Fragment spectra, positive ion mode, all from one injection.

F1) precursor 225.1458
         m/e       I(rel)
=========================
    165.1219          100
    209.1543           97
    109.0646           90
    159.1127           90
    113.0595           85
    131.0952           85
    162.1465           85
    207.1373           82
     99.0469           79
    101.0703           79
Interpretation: The ion is C13H21O3+. This scan alone may not settle the call. Some main peaks are unassigned, so the spectrum may be mixed. RT 159 s.

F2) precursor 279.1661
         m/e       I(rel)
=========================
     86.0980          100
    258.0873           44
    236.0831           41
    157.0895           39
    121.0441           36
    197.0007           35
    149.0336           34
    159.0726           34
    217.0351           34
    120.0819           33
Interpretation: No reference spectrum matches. No formula scored well. Low-mass fragments fit 86.0980 C5H12N+. Commonly read as 86.0980 (leucine or isoleucine immonium), though other structures fit. RT 159 s.

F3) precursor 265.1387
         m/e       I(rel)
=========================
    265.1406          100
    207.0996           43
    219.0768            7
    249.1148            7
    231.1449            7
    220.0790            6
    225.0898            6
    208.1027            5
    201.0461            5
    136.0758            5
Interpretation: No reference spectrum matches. Candidate ion formulas, none certain: C10H21N2O6+ 0.11. RT 160 s.

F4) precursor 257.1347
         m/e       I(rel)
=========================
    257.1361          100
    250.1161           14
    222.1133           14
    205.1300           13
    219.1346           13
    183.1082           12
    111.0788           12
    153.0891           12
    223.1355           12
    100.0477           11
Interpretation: Tentative composition C11H22NaO5+. Another ion of the same compound would help confirm this. RT 161 s.

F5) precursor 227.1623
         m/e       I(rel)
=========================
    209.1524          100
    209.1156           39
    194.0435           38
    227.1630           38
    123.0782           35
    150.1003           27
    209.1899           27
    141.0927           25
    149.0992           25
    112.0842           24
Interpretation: The ion is C13H23O3+. This scan alone may not settle the call. Some main peaks are unassigned, so the spectrum may be mixed. RT 162 s.

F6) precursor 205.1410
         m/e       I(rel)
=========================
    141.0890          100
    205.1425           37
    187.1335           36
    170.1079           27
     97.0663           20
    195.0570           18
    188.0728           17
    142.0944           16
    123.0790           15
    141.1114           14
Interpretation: The ion is C10H21O4+. This scan alone may not settle the call. RT 165 s.

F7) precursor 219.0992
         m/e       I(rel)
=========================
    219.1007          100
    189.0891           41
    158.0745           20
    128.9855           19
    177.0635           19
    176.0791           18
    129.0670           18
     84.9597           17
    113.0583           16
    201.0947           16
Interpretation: The ion is C13H15O3+. This scan alone may not settle the call. RT 167 s.

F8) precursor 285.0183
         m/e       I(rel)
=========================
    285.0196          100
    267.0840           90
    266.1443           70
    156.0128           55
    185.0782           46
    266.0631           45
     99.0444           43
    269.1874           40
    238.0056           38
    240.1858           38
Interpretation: Tentative composition C10H10ClN4O2S+. This scan alone may not settle the call. Some main peaks are unassigned, so the spectrum may be mixed. RT 167 s.

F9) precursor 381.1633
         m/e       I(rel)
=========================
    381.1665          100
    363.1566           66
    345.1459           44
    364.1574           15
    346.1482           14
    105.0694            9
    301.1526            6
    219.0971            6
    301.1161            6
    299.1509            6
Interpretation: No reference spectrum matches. Candidate ion formulas, none certain: C22H25N2O2S+ 0.56. If right, neutral C22H24N2O2S, [M+H]+. Under C22H25N2O2S+: fragments: 363.1566 C22H23N2OS+, 345.1459 C22H21N2S+, 299.1509 C21H19N2+, 219.0971 C12H15N2S+, 105.0694 C8H9+. Neutral losses: 2 H2O to 345.1459. RT 169 s.

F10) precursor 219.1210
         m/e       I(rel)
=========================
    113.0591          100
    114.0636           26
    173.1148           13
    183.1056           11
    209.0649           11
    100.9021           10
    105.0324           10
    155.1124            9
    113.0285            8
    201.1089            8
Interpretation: C10H19O5+; most likely C10H18O5 as [M+H]+. No structure assigned. This scan alone may not settle the call. (p = 0.91). RT 172 s.
Peak formulas, by exact mass: 105.0324 = C7H5O+; 113.0591 = C6H9O2+

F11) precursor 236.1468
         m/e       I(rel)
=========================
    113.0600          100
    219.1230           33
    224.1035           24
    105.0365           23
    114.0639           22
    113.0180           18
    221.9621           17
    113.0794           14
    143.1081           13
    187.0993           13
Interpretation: The ion is C10H22NO5+. This scan alone may not settle the call. (p = 0.97). RT 172 s.
Peak formulas, by exact mass: 113.0600 = C6H9O2+; 143.1081 = C8H15O2+ (loss of C2H7NO3); 219.1230 = C10H19O5+ (loss of NH3)

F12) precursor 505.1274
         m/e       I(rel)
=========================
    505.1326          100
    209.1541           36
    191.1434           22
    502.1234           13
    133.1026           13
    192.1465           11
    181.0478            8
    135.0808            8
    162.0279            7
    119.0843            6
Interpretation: C22H26NaO12+; most likely C22H26O12 as [M+Na]+. No structure assigned. Another ion of the same compound would help confirm this. (p = 0.77). RT 173 s.
Peak formulas, by exact mass: 133.1026 = C10H13+; 135.0808 = C9H11O+; 191.1434 = C13H19O+; 209.1541 = C13H21O2+; 505.1326 = C22H26NaO12+ precursor

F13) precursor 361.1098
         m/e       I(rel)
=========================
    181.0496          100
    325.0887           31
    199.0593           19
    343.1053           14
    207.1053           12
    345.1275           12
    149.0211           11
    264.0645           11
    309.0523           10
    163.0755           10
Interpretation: C15H21O10+; most likely C15H20O10 as [M+H]+. No structure assigned. This scan alone may not settle the call. (p = 0.78). RT 174 s.
Possible structures for C15H20O10 [M+H]+ (probability): COc1cc(C(=O)OCC2OC(O)C(O)C(O)C2O)cc(OC)c1O 31%; other 69%
Peak formulas, by exact mass: 163.0755 = C10H11O2+; 181.0496 = C9H9O4+; 199.0593 = C9H11O5+; 325.0887 = C15H17O8+ (loss of 2 H2O); 343.1053 = C15H19O9+ (loss of H2O)

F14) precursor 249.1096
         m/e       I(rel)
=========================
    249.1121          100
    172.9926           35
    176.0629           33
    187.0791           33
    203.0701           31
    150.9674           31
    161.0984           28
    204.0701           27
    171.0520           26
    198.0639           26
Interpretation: Tentative composition C14H17O4+. This scan alone may not settle the call. Some main peaks are unassigned, so the spectrum may be mixed. RT 174 s.

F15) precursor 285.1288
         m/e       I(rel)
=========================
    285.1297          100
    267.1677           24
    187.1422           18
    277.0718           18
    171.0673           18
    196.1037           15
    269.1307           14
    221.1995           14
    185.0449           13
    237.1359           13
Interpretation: The ion is C12H22NaO6+. Another ion of the same compound would help confirm this. Some main peaks are unassigned, so the spectrum may be mixed. RT 175 s.

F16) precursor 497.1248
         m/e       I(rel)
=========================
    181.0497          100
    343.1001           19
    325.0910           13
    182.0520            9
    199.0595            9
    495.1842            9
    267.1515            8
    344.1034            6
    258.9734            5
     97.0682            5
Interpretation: C22H25O13+; most likely C22H24O13 as [M+H]+. No structure assigned. (p = 0.92). RT 176 s.
Possible structures for C22H24O13 [M+H]+ (probability): COc1cc(C(=O)OCC2OC(Oc3ccc(O)c(C(=O)O)c3)C(O)C(O)C2O)cc(OC)c1O 24%; other 76%
Peak formulas, by exact mass: 181.0497 = C9H9O4+; 199.0595 = C9H11O5+; 325.0910 = C15H17O8+; 343.1001 = C15H19O9+

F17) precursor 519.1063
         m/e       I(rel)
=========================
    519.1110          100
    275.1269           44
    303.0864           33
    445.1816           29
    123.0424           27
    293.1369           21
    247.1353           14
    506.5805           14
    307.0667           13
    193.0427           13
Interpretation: Tentative composition C22H24NaO13+. Another ion of the same compound would help confirm this. RT 176 s.

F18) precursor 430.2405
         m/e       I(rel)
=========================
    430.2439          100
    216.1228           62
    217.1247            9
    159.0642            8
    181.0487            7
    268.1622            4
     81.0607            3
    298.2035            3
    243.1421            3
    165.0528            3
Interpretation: [M+H]+ of C21H35NO8; best candidate, uncertain: COC(=O)CCC(=O)OCCN1C(C)(C)CC(OC(=O)CCC(=O)OC)CC1(C)C. This scan alone may not settle the call. (p = 0.59). RT 177 s.
Possible structures for C21H35NO8 [M+H]+ (probability): COC(=O)CCC(=O)OCCN1C(C)(C)CC(OC(=O)CCC(=O)OC)CC1(C)C 59%; other 41%
Peak formulas, by exact mass: 159.0642 = C7H11O4+; 165.0528 = C9H9O3+; 181.0487 = C9H9O4+; 216.1228 = C10H18NO4+; 298.2035 = C16H28NO4+; 430.2439 = C21H36NO8+ precursor

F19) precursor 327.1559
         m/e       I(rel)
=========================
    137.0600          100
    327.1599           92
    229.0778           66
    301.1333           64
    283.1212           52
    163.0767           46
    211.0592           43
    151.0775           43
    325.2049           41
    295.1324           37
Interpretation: The ion is C20H23O4+. This scan alone may not settle the call. Some main peaks are unassigned, so the spectrum may be mixed. RT 179 s.

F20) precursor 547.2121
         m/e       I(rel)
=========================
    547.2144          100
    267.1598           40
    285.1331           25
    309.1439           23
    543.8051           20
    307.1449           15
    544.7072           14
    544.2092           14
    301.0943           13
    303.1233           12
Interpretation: Tentative composition C26H36NaO11+. Another ion of the same compound would help confirm this. (p = 0.63). RT 179 s.
Peak formulas, by exact mass: 301.0943 = C13H17O8+; 309.1439 = C18H22NaO3+; 547.2144 = C26H36NaO11+ precursor

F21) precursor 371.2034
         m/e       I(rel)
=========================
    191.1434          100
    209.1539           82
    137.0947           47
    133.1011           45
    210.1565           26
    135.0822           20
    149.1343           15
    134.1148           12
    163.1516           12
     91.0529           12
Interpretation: Tentative composition C19H31O7+. (p = 0.60). RT 182 s.
Peak formulas, by exact mass: 91.0529 = C7H7+; 133.1011 = C10H13+; 135.0822 = C9H11O+; 137.0947 = C9H13O+; 149.1343 = C11H17+; 191.1434 = C13H19O+; 209.1539 = C13H21O2+

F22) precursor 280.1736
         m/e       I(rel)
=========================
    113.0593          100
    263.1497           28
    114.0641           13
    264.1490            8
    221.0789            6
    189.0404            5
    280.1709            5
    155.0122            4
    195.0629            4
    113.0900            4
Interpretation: Tentative composition C12H26NO6+. This scan alone may not settle the call. (p = 0.74). RT 183 s.
Peak formulas, by exact mass: 113.0593 = C6H9O2+; 263.1497 = C12H23O6+ (loss of NH3)

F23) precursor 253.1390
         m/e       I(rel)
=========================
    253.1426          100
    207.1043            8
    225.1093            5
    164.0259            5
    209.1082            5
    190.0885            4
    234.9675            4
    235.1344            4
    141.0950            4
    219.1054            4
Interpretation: Tentative composition C12H22NaO4+. This scan alone may not settle the call. RT 183 s.

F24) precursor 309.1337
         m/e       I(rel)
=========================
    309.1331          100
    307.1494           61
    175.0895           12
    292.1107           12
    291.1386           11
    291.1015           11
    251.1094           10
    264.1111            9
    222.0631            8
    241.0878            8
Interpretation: Tentative composition C16H21O6+. The call may need more than this one scan. RT 183 s.

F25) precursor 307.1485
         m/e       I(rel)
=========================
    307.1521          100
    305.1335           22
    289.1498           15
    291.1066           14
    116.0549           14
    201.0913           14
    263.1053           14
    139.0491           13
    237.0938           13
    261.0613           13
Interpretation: Tentative composition C15H24NaO5+. Another ion of the same compound would help confirm this. RT 185 s.

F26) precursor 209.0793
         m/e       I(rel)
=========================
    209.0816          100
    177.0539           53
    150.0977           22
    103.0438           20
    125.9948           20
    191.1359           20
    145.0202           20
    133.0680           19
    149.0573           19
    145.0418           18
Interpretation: The ion is C11H13O4+. This scan alone may not settle the call. RT 185 s.

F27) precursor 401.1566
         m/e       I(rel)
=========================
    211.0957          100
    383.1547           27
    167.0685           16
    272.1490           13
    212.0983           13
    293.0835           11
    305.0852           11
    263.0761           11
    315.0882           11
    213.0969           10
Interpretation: Tentative composition C20H26NaO7+. (p = 0.58). RT 186 s.
Peak formulas, by exact mass: 213.0969 = C7H17O7+

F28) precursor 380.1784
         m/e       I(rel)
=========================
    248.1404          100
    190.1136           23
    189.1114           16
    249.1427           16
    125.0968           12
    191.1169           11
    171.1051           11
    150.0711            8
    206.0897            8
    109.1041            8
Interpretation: Tentative composition C18H26N3O6+. This scan alone may not settle the call. (p = 0.70). RT 186 s.
Possible structures for C18H25N3O6 [M+H]+ (probability): CCCCCC(=O)Cc1cnc2ccn(C3OC(CO)C(O)C3O)c(=O)n12 33%; other 67%
Peak formulas, by exact mass: 125.0968 = C8H13O+; 189.1114 = C9H17O4+; 248.1404 = C13H18N3O2+

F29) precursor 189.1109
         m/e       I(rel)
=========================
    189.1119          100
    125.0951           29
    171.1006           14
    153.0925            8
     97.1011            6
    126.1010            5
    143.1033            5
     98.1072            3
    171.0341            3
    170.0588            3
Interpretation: [M+H]+ of C9H16O4; best candidate, uncertain: Azelaic acid, O=C(O)CCCCCCCC(=O)O. (p = 0.64). RT 187 s.
Possible structures for C9H16O4 [M+H]+ (probability): Azelaic acid, O=C(O)CCCCCCCC(=O)O 64%; other 36%
Peak formulas, by exact mass: 97.1011 = C7H13+ (loss of C2H4O4); 125.0951 = C8H13O+ (loss of CH2O2 + H2O); 153.0925 = C9H13O2+ (loss of 2 H2O); 171.1006 = C9H15O3+ (loss of H2O); 189.1119 = C9H17O4+ precursor

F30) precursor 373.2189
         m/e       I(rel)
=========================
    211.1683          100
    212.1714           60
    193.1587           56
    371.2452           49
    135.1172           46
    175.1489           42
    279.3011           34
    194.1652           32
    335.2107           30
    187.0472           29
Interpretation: The ion is C19H33O7+. This scan alone may not settle the call. Some main peaks are unassigned, so the spectrum may be mixed. RT 189 s.

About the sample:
Species: Homo sapiens
Instrument: maXis
Study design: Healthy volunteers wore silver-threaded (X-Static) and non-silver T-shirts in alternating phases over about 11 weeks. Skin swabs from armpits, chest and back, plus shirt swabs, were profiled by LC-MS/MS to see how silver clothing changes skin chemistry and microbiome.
Time: Week 4
Clinical group: healthy
Method: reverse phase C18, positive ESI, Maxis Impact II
Material: skin swab, lower back
Project: Lululemon clothes study
